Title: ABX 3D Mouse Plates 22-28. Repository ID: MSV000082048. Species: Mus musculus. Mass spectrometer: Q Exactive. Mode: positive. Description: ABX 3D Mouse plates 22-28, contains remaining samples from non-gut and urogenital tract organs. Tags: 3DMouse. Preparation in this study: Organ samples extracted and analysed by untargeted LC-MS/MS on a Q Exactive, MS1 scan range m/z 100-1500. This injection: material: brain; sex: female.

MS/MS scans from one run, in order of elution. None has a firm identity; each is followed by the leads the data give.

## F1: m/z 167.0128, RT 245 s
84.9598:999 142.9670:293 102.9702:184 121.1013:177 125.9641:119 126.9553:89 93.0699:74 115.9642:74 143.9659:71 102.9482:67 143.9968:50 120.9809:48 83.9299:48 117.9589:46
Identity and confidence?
Reads as inorganic or metal-containing ion. Confidence 0.80.

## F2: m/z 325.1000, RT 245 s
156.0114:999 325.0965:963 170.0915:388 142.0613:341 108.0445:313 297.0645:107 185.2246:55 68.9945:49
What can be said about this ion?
Low-mass fragments fit 108.0445 C6H6NO+.

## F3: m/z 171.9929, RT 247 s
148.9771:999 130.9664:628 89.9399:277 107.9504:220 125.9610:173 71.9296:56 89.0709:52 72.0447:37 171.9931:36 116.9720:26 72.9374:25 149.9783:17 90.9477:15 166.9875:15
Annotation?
Reads as inorganic or metal-containing ion. Confidence 0.80.

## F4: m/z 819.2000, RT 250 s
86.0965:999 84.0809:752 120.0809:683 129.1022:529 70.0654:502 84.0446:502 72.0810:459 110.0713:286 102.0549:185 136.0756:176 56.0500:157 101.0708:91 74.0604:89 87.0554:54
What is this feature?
Low-mass fragments fit 136.0756 C8H10NO+, 129.1022 C6H13N2O+, 120.0809 C8H10N+, 110.0713 C5H8N3+, 102.0549 C4H8NO2+, 101.0708 C4H9N2O+, 87.0554 C3H7N2O+, 86.0965 C5H12N+, 84.0809 C5H10N+, 84.0446 C4H6NO+, 74.0604 C3H8NO+, 72.0810 C4H10N+, 70.0654 C4H8N+, 56.0500 C3H6N+. Often a marker: 136.0756 (tyrosine immonium), 120.0809 (phenylalanine immonium), 110.0713 (histidine immonium); isomers are possible.

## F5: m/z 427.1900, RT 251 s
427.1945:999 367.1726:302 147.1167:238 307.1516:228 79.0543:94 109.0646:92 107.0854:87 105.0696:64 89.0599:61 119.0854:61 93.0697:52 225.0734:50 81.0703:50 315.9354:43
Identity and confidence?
Low-mass fragments fit 147.1167 C11H15+, 119.0854 C9H11+, 109.0646 C7H9O+, 107.0854 C8H11+, 105.0696 C8H9+, 93.0697 C7H9+, 89.0599 C4H9O2+, 81.0703 C6H9+, 79.0543 C6H7+. Often a marker: 89.0599 (polyethylene glycol unit); isomers are possible.

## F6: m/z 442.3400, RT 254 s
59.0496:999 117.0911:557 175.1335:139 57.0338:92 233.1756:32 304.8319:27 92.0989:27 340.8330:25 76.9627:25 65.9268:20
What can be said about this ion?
Low-mass fragments fit 117.0911 C6H13O2+, 59.0496 C3H7O+, 57.0338 C3H5O+.

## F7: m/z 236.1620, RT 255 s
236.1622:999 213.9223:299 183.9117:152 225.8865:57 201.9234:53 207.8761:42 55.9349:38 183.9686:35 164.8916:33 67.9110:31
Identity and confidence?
Reads as inorganic or metal-containing ion. A better scan would help confirm this. Confidence 0.78.

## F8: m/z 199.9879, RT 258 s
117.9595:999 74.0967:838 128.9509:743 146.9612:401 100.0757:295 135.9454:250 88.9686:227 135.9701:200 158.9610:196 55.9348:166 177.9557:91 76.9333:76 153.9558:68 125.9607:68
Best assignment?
Reads as inorganic or metal-containing ion. Confidence 0.80.

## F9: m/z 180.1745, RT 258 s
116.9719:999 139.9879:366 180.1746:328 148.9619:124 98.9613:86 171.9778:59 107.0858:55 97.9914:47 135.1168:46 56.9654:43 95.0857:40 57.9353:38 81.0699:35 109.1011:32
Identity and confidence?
Composition C12H22N+; not identified further. A better scan would help confirm this. Much of the strong signal is not assigned to this ion.

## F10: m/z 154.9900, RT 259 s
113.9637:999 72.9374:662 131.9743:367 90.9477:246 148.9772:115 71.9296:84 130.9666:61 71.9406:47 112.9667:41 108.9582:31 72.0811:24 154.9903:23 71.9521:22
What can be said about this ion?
Reads as inorganic or metal-containing ion. Confidence 0.80.

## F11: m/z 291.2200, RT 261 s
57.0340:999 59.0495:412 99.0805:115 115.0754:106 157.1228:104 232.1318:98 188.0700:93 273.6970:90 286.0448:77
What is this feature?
Low-mass fragments fit 99.0805 C6H11O+, 59.0495 C3H7O+, 57.0340 C3H5O+.

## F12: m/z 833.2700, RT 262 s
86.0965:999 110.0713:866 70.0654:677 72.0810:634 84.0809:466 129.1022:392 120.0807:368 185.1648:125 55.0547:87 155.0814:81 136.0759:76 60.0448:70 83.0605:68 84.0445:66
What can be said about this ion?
Low-mass fragments fit 155.0814 C7H11N2O2+, 136.0759 C8H10NO+, 129.1022 C6H13N2O+, 120.0807 C8H10N+, 110.0713 C5H8N3+, 86.0965 C5H12N+, 84.0809 C5H10N+, 84.0445 C4H6NO+, 83.0605 C4H7N2+, 72.0810 C4H10N+, 70.0654 C4H8N+, 60.0448 C2H6NO+, 55.0547 C4H7+. Often a marker: 120.0807 (phenylalanine immonium), 110.0713 (histidine immonium), 86.0965 (leucine or isoleucine immonium); isomers are possible.

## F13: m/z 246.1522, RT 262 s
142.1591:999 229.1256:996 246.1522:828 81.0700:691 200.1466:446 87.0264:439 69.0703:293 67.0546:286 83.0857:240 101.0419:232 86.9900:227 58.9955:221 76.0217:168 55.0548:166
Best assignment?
Likely 2-octyl-1,3-thiazolidine-4-carboxylic acid, CCCCCCCCC1NC(C(=O)O)CS1 (C12H23NO2S, [M+H]+). Likely class: Carboxylic acids and derivatives. Confidence 0.70.
Peak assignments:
- 55.0548 = C4H7+ (C8H17NO2S lost)
- 58.9955 = C2H3S+ (C10H21NO2 lost)
- 67.0546 = C5H7+ (C7H17NO2S lost)
- 69.0703 = C5H9+ (C7H15NO2S lost)
- 76.0217 = C2H6NS+ (C10H18O2 lost)
- 81.0700 = C6H9+ (C6H15NO2S lost)
- 83.0857 = C6H11+ (C6H13NO2S lost)
- 86.9900 = C3H3OS+ (C9H21NO lost)
- 87.0264 = C4H7S+ (C8H17NO2 lost)
- 101.0419 = C5H9S+ (C7H15NO2 lost)
- 142.1591 = C9H20N+ (C3H4O2S lost)
- 200.1466 = C11H22NS+ (CH2O2 lost)
- 229.1256 = C12H21O2S+ (NH3 lost)
- 246.1522 = C12H24NO2S+ precursor
Ranked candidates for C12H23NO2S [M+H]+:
- 2-octyl-1,3-thiazolidine-4-carboxylic acid, CCCCCCCCC1NC(C(=O)O)CS1 70%
- other 30%

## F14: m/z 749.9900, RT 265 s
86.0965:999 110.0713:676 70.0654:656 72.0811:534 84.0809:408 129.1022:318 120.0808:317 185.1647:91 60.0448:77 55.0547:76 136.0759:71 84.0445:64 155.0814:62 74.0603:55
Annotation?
Low-mass fragments fit 155.0814 C7H11N2O2+, 136.0759 C8H10NO+, 129.1022 C6H13N2O+, 120.0808 C8H10N+, 110.0713 C5H8N3+, 86.0965 C5H12N+, 84.0809 C5H10N+, 84.0445 C4H6NO+, 74.0603 C3H8NO+, 72.0811 C4H10N+, 70.0654 C4H8N+, 60.0448 C2H6NO+, 55.0547 C4H7+. Often a marker: 120.0808 (phenylalanine immonium), 110.0713 (histidine immonium), 86.0965 (leucine or isoleucine immonium); isomers are possible.

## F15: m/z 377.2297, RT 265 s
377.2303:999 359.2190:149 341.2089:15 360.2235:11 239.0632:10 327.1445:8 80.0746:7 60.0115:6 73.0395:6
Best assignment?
C20H34NaO5+; most likely C20H34O5 as [M+Na]+. No structure assigned. A better scan would help confirm this. Confidence 0.88.
Peak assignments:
- 359.2190 = C20H32NaO4+ (H2O lost)
- 377.2303 = C20H34NaO5+ precursor
Ranked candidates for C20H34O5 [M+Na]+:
- dinoprost, CCCCCC(O)C=CC1C(O)CC(O)C1CC=CCCCC(=O)O 43%
- alprostadil, CCCCCC(O)C=CC1C(O)CC(=O)C1CCCCCCC(=O)O 12%
- PGD1, CCCCCC(O)C=CC1C(=O)CC(O)C1CCCCCCC(=O)O 4%
- other 41%
